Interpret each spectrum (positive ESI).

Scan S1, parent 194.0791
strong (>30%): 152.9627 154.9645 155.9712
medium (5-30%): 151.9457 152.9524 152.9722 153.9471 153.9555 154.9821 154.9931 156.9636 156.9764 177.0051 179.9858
Reads as inorganic or metal-containing ion. A better scan would help confirm this. It comes off at 1.1 min.

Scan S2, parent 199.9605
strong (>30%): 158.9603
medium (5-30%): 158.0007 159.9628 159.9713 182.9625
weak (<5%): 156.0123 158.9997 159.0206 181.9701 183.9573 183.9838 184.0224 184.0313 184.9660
Reads as inorganic or metal-containing ion. It comes off at 1.1 min.

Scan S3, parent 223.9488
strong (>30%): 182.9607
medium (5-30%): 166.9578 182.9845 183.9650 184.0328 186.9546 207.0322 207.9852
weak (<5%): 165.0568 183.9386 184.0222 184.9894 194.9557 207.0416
Reads as inorganic or metal-containing ion. It comes off at 1.1 min.

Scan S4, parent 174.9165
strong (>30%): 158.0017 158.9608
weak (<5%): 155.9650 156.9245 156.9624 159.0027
Reads as inorganic or metal-containing ion. A better scan would help confirm this. It comes off at 1.1 min.

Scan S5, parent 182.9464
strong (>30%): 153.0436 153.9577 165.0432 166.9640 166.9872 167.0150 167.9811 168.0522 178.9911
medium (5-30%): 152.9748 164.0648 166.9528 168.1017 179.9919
Reads as inorganic or metal-containing ion. A better scan would help confirm this. It comes off at 1.1 min.

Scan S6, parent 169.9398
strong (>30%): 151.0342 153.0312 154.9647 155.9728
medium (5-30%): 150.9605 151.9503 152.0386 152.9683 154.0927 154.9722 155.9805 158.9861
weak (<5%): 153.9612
Reads as inorganic or metal-containing ion. A better scan would help confirm this. It comes off at 1.1 min.

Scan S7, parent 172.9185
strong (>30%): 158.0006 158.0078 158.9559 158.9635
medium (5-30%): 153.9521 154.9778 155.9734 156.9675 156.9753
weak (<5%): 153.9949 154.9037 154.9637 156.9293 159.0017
Reads as inorganic or metal-containing ion. A better scan would help confirm this. It comes off at 1.1 min.

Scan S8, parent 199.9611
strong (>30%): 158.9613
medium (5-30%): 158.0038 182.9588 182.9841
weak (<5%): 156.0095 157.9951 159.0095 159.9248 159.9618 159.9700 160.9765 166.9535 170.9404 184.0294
Reads as inorganic or metal-containing ion. It comes off at 1.1 min.

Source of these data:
Organism: Zostera marina
Study design: Eelgrass (Zostera marina) leaf surface and whole tissue metabolites were compared across extraction methods by LC-MS/MS to understand chemical defence against epiphytic yeasts. Surface extracts were obtained by C18 adsorption or isopropanol dipping, and whole leaf extracts by methanol extraction before and after surface removal.
Sample: extract: whole leaf, methanol ASE; method: UPLC-QTOF DDA MS/MS, 1 uL injection; material: leaf
Data set: Zostera 171106 CDWpeak 150-1200mz
MassIVE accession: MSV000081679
